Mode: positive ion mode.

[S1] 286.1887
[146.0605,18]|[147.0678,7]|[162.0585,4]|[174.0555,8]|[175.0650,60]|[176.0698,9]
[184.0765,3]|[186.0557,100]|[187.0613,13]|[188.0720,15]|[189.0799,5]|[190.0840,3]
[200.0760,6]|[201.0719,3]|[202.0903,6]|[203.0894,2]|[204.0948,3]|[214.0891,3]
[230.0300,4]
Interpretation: Reads as calcium adduct ion (CaC15H29NNa+). RT = 5.1 min

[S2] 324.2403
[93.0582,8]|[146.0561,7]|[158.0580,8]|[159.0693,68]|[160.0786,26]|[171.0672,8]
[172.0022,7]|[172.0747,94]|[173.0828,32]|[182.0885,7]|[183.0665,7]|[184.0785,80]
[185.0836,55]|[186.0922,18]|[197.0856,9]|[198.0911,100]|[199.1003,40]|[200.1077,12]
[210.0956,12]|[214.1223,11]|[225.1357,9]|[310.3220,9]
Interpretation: Reads as calcium adduct ion (CaC17H36N2O+). RT = 5.1 min

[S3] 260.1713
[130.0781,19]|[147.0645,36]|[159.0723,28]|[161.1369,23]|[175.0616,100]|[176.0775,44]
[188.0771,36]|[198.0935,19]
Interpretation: Reads as calcium adduct ion (CaC15H26N+). This scan alone may not settle the call. RT = 6.1 min

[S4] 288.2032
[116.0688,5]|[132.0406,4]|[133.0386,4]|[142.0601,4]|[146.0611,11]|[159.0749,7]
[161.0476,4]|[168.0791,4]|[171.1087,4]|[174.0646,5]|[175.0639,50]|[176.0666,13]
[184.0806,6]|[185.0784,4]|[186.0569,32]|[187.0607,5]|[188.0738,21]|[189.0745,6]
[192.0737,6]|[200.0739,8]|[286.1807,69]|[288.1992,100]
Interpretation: Reads as calcium adduct ion (CaC17H30N+). RT = 6.1 min

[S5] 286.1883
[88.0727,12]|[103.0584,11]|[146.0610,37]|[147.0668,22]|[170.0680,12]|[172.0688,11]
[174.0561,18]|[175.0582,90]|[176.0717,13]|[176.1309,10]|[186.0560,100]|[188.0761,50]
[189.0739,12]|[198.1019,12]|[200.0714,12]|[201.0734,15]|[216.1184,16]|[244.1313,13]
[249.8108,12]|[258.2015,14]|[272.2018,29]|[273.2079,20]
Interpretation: Reads as calcium adduct ion (CaC17H28N+). This scan alone may not settle the call. RT = 6.3 min

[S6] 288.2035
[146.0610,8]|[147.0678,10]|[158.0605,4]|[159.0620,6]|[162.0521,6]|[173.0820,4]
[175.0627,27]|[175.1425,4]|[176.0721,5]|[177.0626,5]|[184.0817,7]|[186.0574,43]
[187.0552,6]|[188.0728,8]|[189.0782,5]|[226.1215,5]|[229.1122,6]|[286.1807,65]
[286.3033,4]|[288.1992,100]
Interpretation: Reads as magnesium adduct ion (MgC14H29N2ONa+). RT = 6.6 min

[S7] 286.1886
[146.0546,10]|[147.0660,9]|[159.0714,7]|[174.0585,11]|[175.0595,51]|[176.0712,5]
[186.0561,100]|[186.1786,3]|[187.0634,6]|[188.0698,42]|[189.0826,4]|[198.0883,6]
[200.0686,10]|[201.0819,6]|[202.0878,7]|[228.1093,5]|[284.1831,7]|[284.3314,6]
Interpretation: Reads as calcium adduct ion (CaC17H28N+). RT = 7.2 min

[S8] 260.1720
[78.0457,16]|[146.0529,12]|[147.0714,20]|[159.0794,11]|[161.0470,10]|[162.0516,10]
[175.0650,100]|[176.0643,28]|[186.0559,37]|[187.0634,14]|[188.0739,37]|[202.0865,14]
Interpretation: Reads as calcium adduct ion (CaC15H26N+). This scan alone may not settle the call. RT = 7.2 min

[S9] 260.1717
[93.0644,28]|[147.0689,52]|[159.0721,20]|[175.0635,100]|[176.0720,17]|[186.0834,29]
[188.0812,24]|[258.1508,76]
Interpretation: Reads as calcium adduct ion (CaC15H26N+). This scan alone may not settle the call. RT = 7.7 min

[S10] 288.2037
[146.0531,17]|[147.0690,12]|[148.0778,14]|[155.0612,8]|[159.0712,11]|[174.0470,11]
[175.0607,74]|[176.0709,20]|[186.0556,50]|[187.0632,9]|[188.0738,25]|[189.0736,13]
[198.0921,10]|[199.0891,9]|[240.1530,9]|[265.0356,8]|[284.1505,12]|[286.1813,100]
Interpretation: Reads as calcium adduct ion (CaC17H30N+). RT = 8.1 min

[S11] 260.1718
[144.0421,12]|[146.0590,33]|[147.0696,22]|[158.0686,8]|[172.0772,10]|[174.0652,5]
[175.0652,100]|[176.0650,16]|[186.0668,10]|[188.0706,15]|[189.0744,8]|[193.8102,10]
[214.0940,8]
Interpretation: Reads as calcium adduct ion (CaC15H26N+). This scan alone may not settle the call. RT = 8.5 min

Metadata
Organism or sample type: Pseudomonas aeruginosa
Acquired on: microTOF LC
Sample: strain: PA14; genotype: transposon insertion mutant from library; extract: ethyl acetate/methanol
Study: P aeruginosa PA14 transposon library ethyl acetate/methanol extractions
